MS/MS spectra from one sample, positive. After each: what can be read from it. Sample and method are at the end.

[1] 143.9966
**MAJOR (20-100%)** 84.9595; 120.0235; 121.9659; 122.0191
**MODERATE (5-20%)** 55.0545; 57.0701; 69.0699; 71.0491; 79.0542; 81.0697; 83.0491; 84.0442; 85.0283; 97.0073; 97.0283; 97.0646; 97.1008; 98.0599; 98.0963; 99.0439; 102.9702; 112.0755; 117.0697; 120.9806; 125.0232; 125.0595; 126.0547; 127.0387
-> Low-mass fragments fit 97.0283 C5H5O2+. Retention 1.2 min.

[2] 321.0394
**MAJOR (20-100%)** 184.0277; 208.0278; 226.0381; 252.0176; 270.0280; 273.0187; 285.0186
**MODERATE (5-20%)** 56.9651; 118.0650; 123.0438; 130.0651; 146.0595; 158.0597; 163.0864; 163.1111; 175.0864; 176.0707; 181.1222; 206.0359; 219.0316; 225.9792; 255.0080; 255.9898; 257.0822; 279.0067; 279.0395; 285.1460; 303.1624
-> Precursor loses 2 H2O to 285.0186. Peaks explained: 285.0186 C12H11Cl2N2O2+, 273.0187 C11H11Cl2N2O2+. Tentatively NC(=O)c1ccc(C(O)C(CO)NC(=O)C(Cl)Cl)cc1 or a related isomer (C12H14Cl2N2O4, [M+H]+). Retention 1.2 min.
Possible structures for C12H14Cl2N2O4 [M+H]+ (probability): NC(=O)c1ccc(C(O)C(CO)NC(=O)C(Cl)Cl)cc1 (0.36) | O=CNc1ccc(C(O)C(CO)NC(=O)C(Cl)Cl)cc1 (in silico) (0.03) | none of these (0.61)

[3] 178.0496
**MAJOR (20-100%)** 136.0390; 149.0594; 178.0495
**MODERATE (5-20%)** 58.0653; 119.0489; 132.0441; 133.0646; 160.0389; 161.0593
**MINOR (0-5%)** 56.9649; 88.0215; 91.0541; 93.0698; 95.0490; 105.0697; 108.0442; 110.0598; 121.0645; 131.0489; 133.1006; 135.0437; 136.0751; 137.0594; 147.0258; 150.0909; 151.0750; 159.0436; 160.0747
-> Precursor loses H2O to 160.0389, C2H2O to 136.0390, HNCO to 135.0437, CH2O2 to 132.0441. Likely formula C9H7NO3 ([M+H]+, ion C9H8NO3+). Retention 1.2 min.
Possible structures for C9H7NO3 [M+H]+ (probability): 4,6-dihydroxy-1H-quinolin-2-one, O=c1cc(O)c2cc(O)ccc2[nH]1 (0.12) | none of these (0.88)

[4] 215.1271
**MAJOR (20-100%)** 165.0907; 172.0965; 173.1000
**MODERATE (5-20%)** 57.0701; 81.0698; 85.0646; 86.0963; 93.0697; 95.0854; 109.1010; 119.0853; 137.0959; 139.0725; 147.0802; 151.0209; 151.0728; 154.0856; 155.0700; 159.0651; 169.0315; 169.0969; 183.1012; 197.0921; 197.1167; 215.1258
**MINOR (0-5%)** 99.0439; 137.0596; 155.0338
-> Main product ions: 165.0907 C10H13O2+, 155.0700 C8H11O3+. Likely formula C11H18O4 ([M+H]+, ion C11H19O4+). Some main peaks are unassigned, so the spectrum may be mixed. Retention 1.1 min.

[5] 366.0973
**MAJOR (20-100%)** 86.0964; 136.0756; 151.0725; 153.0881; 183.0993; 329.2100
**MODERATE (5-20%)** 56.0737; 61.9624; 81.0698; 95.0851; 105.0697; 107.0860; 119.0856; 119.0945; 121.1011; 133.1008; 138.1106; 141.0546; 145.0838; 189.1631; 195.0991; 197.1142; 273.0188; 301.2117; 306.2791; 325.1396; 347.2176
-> Low-mass fragments fit 136.0756 C8H10NO+, 86.0964 C5H12N+, 81.0698 C6H9+. Formula candidates: C15H21NNaO6S+ (score 0.13, explains 83%). Retention 1.3 min.

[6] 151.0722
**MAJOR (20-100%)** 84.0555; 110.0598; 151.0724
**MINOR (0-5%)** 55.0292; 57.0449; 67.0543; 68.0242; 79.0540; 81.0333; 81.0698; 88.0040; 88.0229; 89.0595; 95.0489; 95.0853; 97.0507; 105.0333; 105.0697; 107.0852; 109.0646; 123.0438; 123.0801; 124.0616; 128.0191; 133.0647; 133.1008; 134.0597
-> Best ion formula, uncertain: C7H12NaO2+. This ion alone may not settle the call. Retention 1.2 min.

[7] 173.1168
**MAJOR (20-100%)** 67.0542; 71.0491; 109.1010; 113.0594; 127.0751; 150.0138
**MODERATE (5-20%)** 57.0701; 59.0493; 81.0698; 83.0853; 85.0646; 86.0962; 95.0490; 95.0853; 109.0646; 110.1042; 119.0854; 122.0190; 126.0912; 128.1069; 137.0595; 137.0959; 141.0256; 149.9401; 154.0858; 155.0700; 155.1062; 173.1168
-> Precursor loses C2H6O to 127.0751, CH2O2 + H2O to 109.1010. Low-mass fragments fit 113.0594 C6H9O2+, 109.1010 C8H13+, 67.0542 C5H7+. Retention 1.2 min.

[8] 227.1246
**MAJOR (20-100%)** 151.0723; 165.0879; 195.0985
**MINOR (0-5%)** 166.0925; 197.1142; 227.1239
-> Precursor loses CH4O to 195.0985. Formula candidates: C10H20NaO4+ (score 0.09, explains 83%). Retention 1.3 min.

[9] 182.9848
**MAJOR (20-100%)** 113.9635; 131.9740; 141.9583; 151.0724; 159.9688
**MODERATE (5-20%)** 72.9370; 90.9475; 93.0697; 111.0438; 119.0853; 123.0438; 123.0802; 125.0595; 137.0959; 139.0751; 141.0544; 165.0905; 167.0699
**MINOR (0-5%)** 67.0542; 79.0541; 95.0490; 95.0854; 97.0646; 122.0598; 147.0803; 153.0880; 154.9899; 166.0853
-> Likely iron adduct ion: FeC5H7N2O2+. This scan alone may not settle the call. Retention 1.2 min.

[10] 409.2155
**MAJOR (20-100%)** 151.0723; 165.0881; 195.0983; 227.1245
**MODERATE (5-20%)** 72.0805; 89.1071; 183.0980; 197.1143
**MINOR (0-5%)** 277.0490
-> Low-mass fragments fit 89.1071 C4H13N2+, 72.0805 C4H10N+. Retention 1.2 min.

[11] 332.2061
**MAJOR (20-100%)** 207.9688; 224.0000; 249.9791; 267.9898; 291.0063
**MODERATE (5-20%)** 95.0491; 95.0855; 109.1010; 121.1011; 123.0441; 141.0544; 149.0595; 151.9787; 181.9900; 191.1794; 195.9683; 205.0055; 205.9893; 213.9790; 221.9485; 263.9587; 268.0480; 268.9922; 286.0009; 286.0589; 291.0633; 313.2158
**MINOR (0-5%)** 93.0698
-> Best ion formula, uncertain: C16H30NO6+. This scan alone may not settle the call. Some main peaks are unassigned, so the spectrum may be mixed. Retention 1.2 min.

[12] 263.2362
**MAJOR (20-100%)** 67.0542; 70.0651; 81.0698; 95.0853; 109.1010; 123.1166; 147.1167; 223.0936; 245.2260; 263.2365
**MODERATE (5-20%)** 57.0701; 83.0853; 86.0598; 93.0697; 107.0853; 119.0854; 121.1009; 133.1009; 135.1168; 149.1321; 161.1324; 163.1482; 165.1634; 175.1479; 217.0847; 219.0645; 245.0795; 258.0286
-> Precursor loses H2O to 245.2260. Low-mass fragments fit 109.1010 C8H13+, 95.0853 C7H11+, 81.0698 C6H9+. Retention 1.2 min.

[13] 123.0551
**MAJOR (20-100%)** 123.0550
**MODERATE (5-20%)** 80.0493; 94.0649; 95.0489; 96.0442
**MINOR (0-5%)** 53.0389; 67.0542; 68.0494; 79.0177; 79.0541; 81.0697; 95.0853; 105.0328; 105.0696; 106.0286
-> Precursor loses HCN to 96.0442, HNCO to 80.0493. The ion is C6H7N2O+. Retention 1.1 min.

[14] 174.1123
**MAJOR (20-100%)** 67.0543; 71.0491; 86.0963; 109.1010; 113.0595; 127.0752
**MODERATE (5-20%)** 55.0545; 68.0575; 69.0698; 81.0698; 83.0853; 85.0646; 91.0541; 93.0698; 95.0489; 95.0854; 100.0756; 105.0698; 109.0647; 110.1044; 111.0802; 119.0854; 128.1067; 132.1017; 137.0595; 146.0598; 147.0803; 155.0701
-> Precursor loses CH2O2 to 128.1067. Fragments: 113.0595 C6H9O2+, 86.0963 C5H12N+, 71.0491 C4H7O+, 67.0543 C5H7+. The ion is C8H16NO3+. Retention 1.2 min.

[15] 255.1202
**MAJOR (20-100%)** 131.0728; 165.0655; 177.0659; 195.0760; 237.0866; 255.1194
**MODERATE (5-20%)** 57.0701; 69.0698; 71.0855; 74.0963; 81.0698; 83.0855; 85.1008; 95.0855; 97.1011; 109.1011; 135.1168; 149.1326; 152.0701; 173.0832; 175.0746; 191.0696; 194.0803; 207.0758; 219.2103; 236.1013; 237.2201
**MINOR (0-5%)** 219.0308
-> Low-mass fragments fit 74.0963 C4H12N+, 69.0698 C5H9+, 57.0701 C4H9+. Retention 1.2 min.

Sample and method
Organism: Alternaria
Acquired on: Q Exactive
Sample: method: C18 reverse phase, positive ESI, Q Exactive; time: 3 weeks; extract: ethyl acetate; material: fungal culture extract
Title: Chemical and Genetic Fungal Diversity
